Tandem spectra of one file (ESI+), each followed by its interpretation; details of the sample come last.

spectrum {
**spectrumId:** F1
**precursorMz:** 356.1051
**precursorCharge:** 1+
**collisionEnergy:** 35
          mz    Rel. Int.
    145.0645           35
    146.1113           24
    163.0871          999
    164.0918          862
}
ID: The ion is C16H19O9+. The selected precursor is its M+1 isotope peak. Eluted at 996 s.

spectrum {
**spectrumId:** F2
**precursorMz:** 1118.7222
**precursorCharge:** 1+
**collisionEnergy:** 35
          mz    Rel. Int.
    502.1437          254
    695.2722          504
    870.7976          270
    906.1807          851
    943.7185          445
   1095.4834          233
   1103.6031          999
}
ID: Tentative composition C60H96N9O11+. This ion alone may not settle the call. Some main peaks are unassigned, so the spectrum may be mixed. Eluted at 1070 s.

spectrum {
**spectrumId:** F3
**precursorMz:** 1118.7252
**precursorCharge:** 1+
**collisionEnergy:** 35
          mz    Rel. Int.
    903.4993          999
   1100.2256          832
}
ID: Tentative composition C60H96N9O11+. This ion alone may not settle the call. Confidence 0.72. Eluted at 1057 s.
Fragment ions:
903.4993: C47H67N8O10+

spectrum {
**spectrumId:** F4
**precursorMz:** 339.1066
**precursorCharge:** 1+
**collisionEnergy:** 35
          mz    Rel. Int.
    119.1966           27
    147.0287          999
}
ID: Likely siloxane background ion. This scan alone may not settle the call. Confidence 0.93. Eluted at 1094 s.

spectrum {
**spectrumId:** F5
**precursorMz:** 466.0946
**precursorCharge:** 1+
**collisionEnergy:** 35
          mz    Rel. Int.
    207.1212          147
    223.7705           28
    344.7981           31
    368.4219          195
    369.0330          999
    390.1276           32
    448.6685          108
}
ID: Likely inorganic or metal-containing ion. This scan alone may not settle the call. Confidence 0.78. Eluted at 1034 s.

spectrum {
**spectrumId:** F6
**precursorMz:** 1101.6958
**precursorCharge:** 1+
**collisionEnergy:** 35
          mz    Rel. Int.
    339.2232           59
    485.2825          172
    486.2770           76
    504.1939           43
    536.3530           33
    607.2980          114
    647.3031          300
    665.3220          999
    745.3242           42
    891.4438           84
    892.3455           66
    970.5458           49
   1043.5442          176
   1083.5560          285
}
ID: [M+H]+ of C60H92N8O11; a weak lead is Aureobasidin A, CCC(C)C1NC(=O)C2CCCN2C(=O)C(Cc2ccccc2)N(C)C(=O)C(Cc2ccccc2)NC(=O)C(C(C)C)N(C)C(=O)C(C(C)CC)OC(=O)C(C(C)(C)O)N(C)C(=O)C(CC(C)C)NC(=O)C(C(C)C)N(C)C1=O or something close to it. This scan alone may not settle the call. Confidence 0.50. Eluted at 1076 s.
Fragment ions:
970.5458: C54H76N5O11+
Possible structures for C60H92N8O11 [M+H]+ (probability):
Aureobasidin A, CCC(C)C1NC(=O)C2CCCN2C(=O)C(Cc2ccccc2)N(C)C(=O)C(Cc2ccccc2)NC(=O)C(C(C)C)N(C)C(=O)C(C(C)CC)OC(=O)C(C(C)(C)O)N(C)C(=O)C(CC(C)C)NC(=O)C(C(C)C)N(C)C1=O, p=0.50
not listed, p=0.50

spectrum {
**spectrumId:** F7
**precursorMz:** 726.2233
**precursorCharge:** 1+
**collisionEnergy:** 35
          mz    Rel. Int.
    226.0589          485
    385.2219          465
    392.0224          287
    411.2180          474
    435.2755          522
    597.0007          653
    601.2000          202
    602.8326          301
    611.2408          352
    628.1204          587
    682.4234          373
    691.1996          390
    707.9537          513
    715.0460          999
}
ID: The ion is C32H40NO18+. This ion alone may not settle the call. Some main peaks are unassigned, so the spectrum may be mixed. Eluted at 1000 s.

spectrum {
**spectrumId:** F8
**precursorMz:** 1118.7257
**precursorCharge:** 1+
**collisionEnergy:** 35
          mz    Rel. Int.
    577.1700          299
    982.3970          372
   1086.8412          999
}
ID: Tentative composition C60H96N9O11+. This ion alone may not settle the call. Some main peaks are unassigned, so the spectrum may be mixed. Eluted at 1051 s.

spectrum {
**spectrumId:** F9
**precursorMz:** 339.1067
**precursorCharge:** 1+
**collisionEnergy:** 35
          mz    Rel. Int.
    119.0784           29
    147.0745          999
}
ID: Likely siloxane background ion. This scan alone may not settle the call. Confidence 0.93. Eluted at 1096 s.

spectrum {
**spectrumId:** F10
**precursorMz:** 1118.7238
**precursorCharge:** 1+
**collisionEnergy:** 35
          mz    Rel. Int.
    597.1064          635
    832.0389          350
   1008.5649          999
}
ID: Tentative composition C60H96N9O11+. This ion alone may not settle the call. Some main peaks are unassigned, so the spectrum may be mixed. Eluted at 1043 s.

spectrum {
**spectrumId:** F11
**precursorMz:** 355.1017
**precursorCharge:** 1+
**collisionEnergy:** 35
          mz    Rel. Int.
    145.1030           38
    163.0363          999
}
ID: The ion is C16H19O9+. This scan alone may not settle the call. Some main peaks are unassigned, so the spectrum may be mixed. Eluted at 1099 s.

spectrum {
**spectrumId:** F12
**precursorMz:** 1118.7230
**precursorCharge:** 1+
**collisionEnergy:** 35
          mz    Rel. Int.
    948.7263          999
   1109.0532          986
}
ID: Tentative composition C60H96N9O11+. This ion alone may not settle the call. Eluted at 1072 s.

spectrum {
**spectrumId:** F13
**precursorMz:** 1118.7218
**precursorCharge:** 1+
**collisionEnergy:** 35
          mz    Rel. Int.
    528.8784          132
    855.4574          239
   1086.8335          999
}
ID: Tentative composition C60H96N9O11+. This ion alone may not settle the call. Some main peaks are unassigned, so the spectrum may be mixed. Eluted at 1084 s.

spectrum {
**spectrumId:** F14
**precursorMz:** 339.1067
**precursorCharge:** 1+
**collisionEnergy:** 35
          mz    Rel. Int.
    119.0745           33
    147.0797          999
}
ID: Likely siloxane background ion. This scan alone may not settle the call. Confidence 0.93. Eluted at 1098 s.

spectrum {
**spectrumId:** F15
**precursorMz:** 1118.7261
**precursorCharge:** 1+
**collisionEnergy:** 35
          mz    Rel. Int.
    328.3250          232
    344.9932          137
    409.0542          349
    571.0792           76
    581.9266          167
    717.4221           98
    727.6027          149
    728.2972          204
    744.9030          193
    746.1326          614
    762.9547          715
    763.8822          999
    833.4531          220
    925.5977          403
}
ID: Tentative composition C60H96N9O11+. This ion alone may not settle the call. Some main peaks are unassigned, so the spectrum may be mixed. Eluted at 990 s.

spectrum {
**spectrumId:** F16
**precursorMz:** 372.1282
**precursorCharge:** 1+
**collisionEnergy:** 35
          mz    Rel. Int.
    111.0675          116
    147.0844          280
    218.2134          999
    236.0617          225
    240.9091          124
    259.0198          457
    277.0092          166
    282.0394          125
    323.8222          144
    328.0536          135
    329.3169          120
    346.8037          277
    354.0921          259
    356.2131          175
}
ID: The ion is C16H22NO9+. This ion alone may not settle the call. Some main peaks are unassigned, so the spectrum may be mixed. Eluted at 1001 s.

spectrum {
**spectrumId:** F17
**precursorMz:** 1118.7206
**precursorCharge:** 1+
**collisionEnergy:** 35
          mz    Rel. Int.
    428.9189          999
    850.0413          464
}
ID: Tentative composition C60H96N9O11+. This ion alone may not settle the call. Some main peaks are unassigned, so the spectrum may be mixed. Eluted at 982 s.

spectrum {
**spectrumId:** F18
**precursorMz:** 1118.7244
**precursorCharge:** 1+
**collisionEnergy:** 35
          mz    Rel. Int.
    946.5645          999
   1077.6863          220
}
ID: Tentative composition C60H96N9O11+. This ion alone may not settle the call. Confidence 0.74. Eluted at 986 s.
Fragment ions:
946.5645: C51H76N7O10+

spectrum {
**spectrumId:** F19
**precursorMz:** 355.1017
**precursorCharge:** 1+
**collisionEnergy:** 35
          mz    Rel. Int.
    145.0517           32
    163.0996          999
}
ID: The ion is C16H19O9+. This scan alone may not settle the call. Some main peaks are unassigned, so the spectrum may be mixed. Eluted at 996 s.

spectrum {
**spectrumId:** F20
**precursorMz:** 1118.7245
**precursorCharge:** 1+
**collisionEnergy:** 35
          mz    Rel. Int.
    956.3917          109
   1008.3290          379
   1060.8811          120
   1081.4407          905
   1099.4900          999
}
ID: Tentative composition C60H96N9O11+. This ion alone may not settle the call. Some main peaks are unassigned, so the spectrum may be mixed. Eluted at 1098 s.

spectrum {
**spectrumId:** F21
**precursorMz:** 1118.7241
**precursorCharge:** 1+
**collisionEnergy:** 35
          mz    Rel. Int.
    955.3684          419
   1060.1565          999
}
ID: Tentative composition C60H96N9O11+. This ion alone may not settle the call. Some main peaks are unassigned, so the spectrum may be mixed. Eluted at 1059 s.

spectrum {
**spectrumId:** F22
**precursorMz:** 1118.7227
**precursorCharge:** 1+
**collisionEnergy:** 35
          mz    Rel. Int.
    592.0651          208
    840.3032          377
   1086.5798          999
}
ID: Tentative composition C60H96N9O11+. This ion alone may not settle the call. Some main peaks are unassigned, so the spectrum may be mixed. Eluted at 1055 s.

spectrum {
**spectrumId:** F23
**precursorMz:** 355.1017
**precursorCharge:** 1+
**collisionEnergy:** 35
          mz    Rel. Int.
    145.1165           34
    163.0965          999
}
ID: The ion is C16H19O9+. This scan alone may not settle the call. Eluted at 1002 s.

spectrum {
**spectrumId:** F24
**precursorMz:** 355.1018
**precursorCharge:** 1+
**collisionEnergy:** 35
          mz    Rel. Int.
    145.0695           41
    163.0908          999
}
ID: The ion is C16H19O9+. This scan alone may not settle the call. Some main peaks are unassigned, so the spectrum may be mixed. Eluted at 998 s.

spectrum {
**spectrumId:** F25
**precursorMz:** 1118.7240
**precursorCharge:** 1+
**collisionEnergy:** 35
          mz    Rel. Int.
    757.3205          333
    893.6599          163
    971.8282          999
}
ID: Tentative composition C60H96N9O11+. This ion alone may not settle the call. Some main peaks are unassigned, so the spectrum may be mixed. Eluted at 984 s.

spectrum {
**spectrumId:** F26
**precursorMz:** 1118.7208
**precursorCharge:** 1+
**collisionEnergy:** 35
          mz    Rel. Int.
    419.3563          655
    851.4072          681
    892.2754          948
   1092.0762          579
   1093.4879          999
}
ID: Tentative composition C60H96N9O11+. This ion alone may not settle the call. Some main peaks are unassigned, so the spectrum may be mixed. Eluted at 1015 s.

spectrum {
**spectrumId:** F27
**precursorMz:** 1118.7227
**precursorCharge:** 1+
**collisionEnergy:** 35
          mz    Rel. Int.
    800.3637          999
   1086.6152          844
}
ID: Tentative composition C60H96N9O11+. This ion alone may not settle the call. Some main peaks are unassigned, so the spectrum may be mixed. Eluted at 1045 s.

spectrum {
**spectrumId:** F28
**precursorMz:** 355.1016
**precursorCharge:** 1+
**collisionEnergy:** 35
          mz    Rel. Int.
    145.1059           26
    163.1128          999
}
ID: [M+H]+ of C16H18O9; probably Chlorogenic Acid, O=C(C=Cc1ccc(O)c(O)c1)OC1CC(O)(C(=O)O)CC(O)C1O or a near isomer. This scan alone may not settle the call. Confidence 0.81. Eluted at 992 s.
Fragment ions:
163.1128: C11H15O+
Possible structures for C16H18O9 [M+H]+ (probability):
Chlorogenic Acid, O=C(C=Cc1ccc(O)c(O)c1)OC1CC(O)(C(=O)O)CC(O)C1O, p=0.43
Cryptochlorogenic acid, O=C(C=Cc1ccc(O)c(O)c1)OC1C(O)CC(O)(C(=O)O)CC1O, p=0.10
1-Caffeoylquinic acid, O=C(C=Cc1ccc(O)c(O)c1)OC1(C(=O)O)CC(O)C(O)C(O)C1, p=0.08
O=C(C=Cc1ccc(O)c(O)c1)OC1CC(O)C(C(=O)O)C(O)C1O, p=0.03
O=C(C=Cc1ccc(O)c(O)c1)OC(=O)C1(O)CC(O)C(O)C(O)C1, p=0.03
not listed, p=0.33

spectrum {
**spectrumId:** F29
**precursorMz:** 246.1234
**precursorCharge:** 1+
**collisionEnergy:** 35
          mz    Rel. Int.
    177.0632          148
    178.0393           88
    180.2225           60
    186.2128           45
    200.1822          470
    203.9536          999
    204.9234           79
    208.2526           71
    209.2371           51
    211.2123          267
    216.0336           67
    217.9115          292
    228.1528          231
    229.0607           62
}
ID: Tentative composition C13H16N3O2+. This scan alone may not settle the call. Some main peaks are unassigned, so the spectrum may be mixed. Eluted at 1027 s.

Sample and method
Study organism: Brassica oleracea var. capitata
Instrument: LTQ-FT (Thermo Fisher Scientific)
Sample: cultivar: Satsuki Jouou; organism: Brassica oleracea var. capitata; tissue: leaf
Dataset: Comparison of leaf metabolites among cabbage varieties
